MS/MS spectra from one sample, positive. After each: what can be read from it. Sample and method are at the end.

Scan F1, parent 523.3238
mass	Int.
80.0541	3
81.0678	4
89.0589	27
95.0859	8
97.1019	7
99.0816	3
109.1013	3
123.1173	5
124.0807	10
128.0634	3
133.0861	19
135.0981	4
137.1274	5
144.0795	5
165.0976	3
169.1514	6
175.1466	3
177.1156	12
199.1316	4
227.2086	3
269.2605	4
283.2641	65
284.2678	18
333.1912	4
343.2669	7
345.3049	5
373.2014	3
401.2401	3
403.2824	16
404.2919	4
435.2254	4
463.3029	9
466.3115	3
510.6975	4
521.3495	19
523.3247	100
Neutral losses: C2H4O2 to 463.3029. Fragments with one fitting formula: 123.1173 C9H15+, 109.1013 C8H13+, 97.1019 C7H13+, 95.0859 C7H11+, 89.0589 C4H9O2+. Possible markers: 89.0589 (polyethylene glycol unit). No confident formula. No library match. Retention 5.4 min.

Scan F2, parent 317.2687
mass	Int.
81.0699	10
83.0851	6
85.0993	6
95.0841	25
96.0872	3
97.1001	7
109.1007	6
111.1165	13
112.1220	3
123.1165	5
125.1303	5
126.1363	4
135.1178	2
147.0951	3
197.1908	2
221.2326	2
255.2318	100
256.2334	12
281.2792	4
[M+H]+ of C18H36O4; probably 2-(2-hydroxyethoxy)ethyl tetradecanoate, CCCCCCCCCCCCCC(=O)OCCOCCO or a near isomer. Class: Fatty Acyls. (p = 0.72). Retention 5.5 min.
Possible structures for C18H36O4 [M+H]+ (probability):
- 2-(2-hydroxyethoxy)ethyl tetradecanoate, CCCCCCCCCCCCCC(=O)OCCOCCO, p=72%
- none of these, p=28%
Peaks:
- 81.0699: C6H9+
- 83.0851: C6H11+
- 97.1001: C7H13+
- 109.1007: C8H13+
- 111.1165: C8H15+
- 123.1165: C9H15+
- 255.2318: C16H31O2+ (C2H6O2 lost)

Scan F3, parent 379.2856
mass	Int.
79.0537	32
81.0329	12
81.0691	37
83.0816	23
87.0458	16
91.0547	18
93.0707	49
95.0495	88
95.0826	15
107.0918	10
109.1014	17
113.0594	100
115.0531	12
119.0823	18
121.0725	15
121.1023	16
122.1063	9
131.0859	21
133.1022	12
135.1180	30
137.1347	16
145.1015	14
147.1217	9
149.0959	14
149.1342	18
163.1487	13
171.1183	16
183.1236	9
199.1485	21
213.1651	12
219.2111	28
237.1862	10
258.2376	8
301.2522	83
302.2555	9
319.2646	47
Ion C23H39O4+, likely [M+H]+ of C23H38O4; structure open. (p = 0.83). Retention 5.6 min.
Possible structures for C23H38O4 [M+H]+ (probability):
- Persenone A, CCCCCC=CCC=CCCCCCC=CC(=O)CC(O)COC(C)=O, p=51%
- none of these, p=49%
Peaks:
- 79.0537: C6H7+
- 81.0329: C5H5O+
- 81.0691: C6H9+
- 91.0547: C7H7+
- 93.0707: C7H9+
- 95.0495: C6H7O+
- 109.1014: C8H13+
- 113.0594: C6H9O2+
- 115.0531: C9H7+
- 131.0859: C10H11+
- 145.1015: C11H13+
- 149.0959: C10H13O+
- 163.1487: C12H19+
- 199.1485: C15H19+
- 219.2111: C16H27+
- 237.1862: C15H25O2+
- 301.2522: C21H33O+ (C2H6O3 lost)
- 319.2646: C21H35O2+ (C2H4O2 lost)

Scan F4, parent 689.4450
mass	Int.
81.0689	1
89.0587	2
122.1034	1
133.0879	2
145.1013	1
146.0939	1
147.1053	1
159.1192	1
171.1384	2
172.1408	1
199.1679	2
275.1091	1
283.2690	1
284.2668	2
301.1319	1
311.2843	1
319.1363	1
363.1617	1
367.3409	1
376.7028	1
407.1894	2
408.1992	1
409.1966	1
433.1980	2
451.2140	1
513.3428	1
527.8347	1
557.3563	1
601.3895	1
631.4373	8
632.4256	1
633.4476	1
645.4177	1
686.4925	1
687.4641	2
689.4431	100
[M+Na]+ of C34H66O12; a weak lead is CCCCCCCCCCCCCCCC(=O)OCCOCCOCCOCCOCCOCCOCCOCCOCC(=O)O or something close to it. A better scan would help confirm this. (p = 0.68). Retention 5.7 min.
Possible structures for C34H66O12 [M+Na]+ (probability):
- CCCCCCCCCCCCCCCC(=O)OCCOCCOCCOCCOCCOCCOCCOCCOCC(=O)O, p=68%
- none of these, p=32%
Peaks:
- 81.0689: C6H9+
- 89.0587: C4H9O2+
- 145.1013: C11H13+
- 171.1384: C10H19O2+
- 199.1679: C12H23O2+
- 275.1091: C10H20NaO7+
- 319.1363: C12H24NaO8+
- 363.1617: C14H28NaO9+
- 451.2140: C18H36NaO11+
- 513.3428: C26H50NaO8+
- 557.3563: C26H53O12+
- 601.3895: C30H58NaO10+ (C4H8O2 lost)
- 689.4431: C34H66NaO12+ (precursor)

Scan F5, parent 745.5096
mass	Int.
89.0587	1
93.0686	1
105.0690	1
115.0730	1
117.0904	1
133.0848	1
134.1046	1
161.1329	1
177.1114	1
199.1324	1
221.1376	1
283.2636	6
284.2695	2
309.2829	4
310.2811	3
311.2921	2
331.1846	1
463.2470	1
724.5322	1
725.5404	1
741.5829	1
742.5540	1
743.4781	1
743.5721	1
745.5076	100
Best ion formula, uncertain: C38H74NaO12+. Retention 5.8 min.

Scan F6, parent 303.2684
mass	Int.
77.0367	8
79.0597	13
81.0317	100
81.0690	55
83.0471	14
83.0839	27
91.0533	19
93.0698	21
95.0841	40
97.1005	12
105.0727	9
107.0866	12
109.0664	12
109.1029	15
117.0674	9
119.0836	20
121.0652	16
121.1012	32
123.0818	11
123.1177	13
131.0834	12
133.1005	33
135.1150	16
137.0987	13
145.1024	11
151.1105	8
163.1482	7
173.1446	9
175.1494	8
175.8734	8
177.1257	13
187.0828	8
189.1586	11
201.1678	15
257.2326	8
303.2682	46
Best ion formula, uncertain: C21H35O+. A better scan would help confirm this. Retention 5.8 min.

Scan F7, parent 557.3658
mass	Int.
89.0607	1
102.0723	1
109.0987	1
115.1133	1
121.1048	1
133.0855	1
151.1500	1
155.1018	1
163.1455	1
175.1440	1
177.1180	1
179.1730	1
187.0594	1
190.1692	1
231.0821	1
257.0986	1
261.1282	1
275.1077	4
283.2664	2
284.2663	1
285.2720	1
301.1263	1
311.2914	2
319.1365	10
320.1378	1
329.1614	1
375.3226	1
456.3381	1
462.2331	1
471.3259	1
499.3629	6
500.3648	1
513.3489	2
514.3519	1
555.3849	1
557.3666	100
[M+Na]+ of C28H54O9; a weak lead is CCCCCCCCCCCCCCCC(=O)OCCOCCOCCOCCOCCOCC(=O)O or something close to it. Class: Carboxylic acids and derivatives. (p = 0.70). Retention 5.9 min.
Possible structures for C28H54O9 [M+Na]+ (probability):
- CCCCCCCCCCCCCCCC(=O)OCCOCCOCCOCCOCCOCC(=O)O, p=70%
- none of these, p=30%
Peaks:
- 89.0607: C4H9O2+
- 133.0855: C6H13O3+
- 187.0594: C8H11O5+
- 257.0986: C10H18NaO6+
- 375.3226: C23H44NaO2+
- 471.3259: C24H48NaO7+ (C4H6O2 lost)
- 557.3666: C28H54NaO9+ (precursor)

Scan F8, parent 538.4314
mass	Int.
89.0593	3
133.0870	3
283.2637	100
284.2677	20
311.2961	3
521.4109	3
[M+NH4]+ of C28H56O8; probably CCCCCCCCCCCCCCCC(=O)OCCOCCOCCOCCOCCOCCO or a near isomer. Class: Fatty Acyls. (p = 0.72). Retention 5.9 min.
Possible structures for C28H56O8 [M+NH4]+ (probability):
- CCCCCCCCCCCCCCCC(=O)OCCOCCOCCOCCOCCOCCO, p=72%
- none of these, p=28%
Peaks:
- 283.2637: C18H35O2+

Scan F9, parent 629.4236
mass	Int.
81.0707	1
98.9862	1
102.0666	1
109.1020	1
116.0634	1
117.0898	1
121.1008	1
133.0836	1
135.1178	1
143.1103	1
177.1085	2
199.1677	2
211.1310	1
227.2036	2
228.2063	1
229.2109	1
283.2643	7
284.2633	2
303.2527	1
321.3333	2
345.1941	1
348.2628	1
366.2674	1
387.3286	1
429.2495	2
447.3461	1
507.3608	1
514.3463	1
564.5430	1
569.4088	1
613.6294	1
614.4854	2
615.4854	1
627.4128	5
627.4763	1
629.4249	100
Best ion formula, uncertain: C32H62NaO10+. A better scan would help confirm this. Retention 6.0 min.

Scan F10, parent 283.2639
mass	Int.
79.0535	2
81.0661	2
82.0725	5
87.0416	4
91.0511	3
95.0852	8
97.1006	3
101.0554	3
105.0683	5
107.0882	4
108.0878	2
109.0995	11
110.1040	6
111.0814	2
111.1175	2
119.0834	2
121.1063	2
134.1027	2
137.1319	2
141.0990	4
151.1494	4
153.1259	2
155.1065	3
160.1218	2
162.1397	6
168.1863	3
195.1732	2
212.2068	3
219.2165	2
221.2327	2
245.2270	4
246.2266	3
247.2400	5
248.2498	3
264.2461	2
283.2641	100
Ion formula C18H35O2+; adduct and structure open. Retention 6.1 min.

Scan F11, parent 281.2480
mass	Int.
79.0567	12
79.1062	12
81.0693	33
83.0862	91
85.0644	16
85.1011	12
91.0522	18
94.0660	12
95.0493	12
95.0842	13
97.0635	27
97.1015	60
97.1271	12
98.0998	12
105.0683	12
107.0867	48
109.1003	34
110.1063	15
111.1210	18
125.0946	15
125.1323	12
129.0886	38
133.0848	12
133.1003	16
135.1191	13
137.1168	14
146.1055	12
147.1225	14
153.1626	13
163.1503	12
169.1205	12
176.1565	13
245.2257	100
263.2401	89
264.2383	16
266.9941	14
Ion formula C18H33O2+; adduct and structure open. Retention 6.1 min.

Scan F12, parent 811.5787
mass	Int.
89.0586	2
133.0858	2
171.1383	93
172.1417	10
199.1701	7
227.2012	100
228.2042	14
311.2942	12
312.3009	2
[M+H]+ of C42H82O14; probably CCCCCCCCCCCC(=O)OCCOCCOCCOCCOCCOCCOCCOCCOCCOCCOCCOC(=O)CCCCCCC or a near isomer. (p = 0.72). Retention 6.1 min.
Possible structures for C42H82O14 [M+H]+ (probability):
- CCCCCCCCCCCC(=O)OCCOCCOCCOCCOCCOCCOCCOCCOCCOCCOCCOC(=O)CCCCCCC, p=72%
- CCCCCCCCCCCC(=O)OCCOCCOCCOCCOCCOCCOCCOCCOCCOCCOCCOC(=O)C(CC)CCCC, p=8%
- none of these, p=20%
Peaks:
- 171.1383: C10H19O2+
- 199.1701: C12H23O2+
- 227.2012: C14H27O2+
- 311.2942: C20H39O2+

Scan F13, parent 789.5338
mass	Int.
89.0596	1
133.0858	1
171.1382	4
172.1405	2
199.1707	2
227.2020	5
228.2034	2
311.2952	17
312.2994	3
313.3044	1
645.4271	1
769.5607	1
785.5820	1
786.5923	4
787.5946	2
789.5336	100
Best ion formula, uncertain: C40H78NaO13+. Another ion of the same compound would help confirm this. (p = 0.56). Retention 6.2 min.
Peaks:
- 89.0596: C4H9O2+
- 133.0858: C6H13O3+
- 171.1382: C10H19O2+
- 311.2952: C20H39O2+
- 789.5336: C40H78NaO13+ (precursor)

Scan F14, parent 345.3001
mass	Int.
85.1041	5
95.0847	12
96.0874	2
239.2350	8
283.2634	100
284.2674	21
[M+H]+ of C20H40O4; a weak lead is 2-(2-hydroxyethoxy)ethyl hexadecanoate, CCCCCCCCCCCCCCCC(=O)OCCOCCO or something close to it. Class: Fatty Acyls. A better scan would help confirm this. (p = 0.61). Retention 6.3 min.
Possible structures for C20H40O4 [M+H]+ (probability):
- 2-(2-hydroxyethoxy)ethyl hexadecanoate, CCCCCCCCCCCCCCCC(=O)OCCOCCO, p=61%
- none of these, p=39%
Peaks:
- 95.0847: C7H11+
- 283.2634: C18H35O2+ (C2H6O2 lost)

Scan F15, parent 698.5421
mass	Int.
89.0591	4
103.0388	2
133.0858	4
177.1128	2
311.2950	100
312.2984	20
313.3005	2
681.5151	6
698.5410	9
[M+NH4]+ of C36H72O11; probably CCCCCCCCCCCCCCCCCC(=O)OCCOCCOCCOCCOCCOCCOCCOCCOCCO or a near isomer. Class: Fatty Acyls. (p = 0.70). Retention 6.3 min.
Possible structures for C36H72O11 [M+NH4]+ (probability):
- CCCCCCCCCCCCCCCCCC(=O)OCCOCCOCCOCCOCCOCCOCCOCCOCCO, p=70%
- none of these, p=30%
Peaks:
- 89.0591: C4H9O2+
- 311.2950: C20H39O2+
- 681.5151: C36H73O11+ (NH3 lost)
- 698.5410: C36H76NO11+ (precursor)

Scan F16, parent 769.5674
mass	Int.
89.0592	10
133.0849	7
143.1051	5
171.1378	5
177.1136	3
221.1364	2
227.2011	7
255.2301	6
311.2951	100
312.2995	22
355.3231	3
[M+H]+ of C40H80O13; a weak lead is CCCCCCCCCCCCCCCCCC(=O)OCCOCCOCCOCCOCCOCCOCCOCCOCCOCCOCCO or something close to it. (p = 0.66). Retention 6.3 min.
Possible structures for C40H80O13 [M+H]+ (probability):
- CCCCCCCCCCCCCCCCCC(=O)OCCOCCOCCOCCOCCOCCOCCOCCOCCOCCOCCO, p=66%
- none of these, p=34%
Peaks:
- 89.0592: C4H9O2+
- 133.0849: C6H13O3+
- 171.1378: C10H19O2+
- 227.2011: C14H27O2+
- 255.2301: C16H31O2+
- 311.2951: C20H39O2+

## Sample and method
Sample origin: Homo sapiens
Mass spectrometer: maXis
Run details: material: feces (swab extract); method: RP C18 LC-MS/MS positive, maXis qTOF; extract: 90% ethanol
Project: AMG 500 antibiotics 09222016
